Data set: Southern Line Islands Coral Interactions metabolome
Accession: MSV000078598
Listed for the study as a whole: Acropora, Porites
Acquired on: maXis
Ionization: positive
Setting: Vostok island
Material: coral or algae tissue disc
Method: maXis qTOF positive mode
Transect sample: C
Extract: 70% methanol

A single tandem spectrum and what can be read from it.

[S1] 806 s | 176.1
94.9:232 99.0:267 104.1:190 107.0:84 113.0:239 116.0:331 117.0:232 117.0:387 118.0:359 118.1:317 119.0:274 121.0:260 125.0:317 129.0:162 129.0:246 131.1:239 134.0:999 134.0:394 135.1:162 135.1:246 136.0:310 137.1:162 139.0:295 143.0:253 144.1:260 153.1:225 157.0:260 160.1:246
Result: Best ion formula, uncertain: C7H14NO4+.
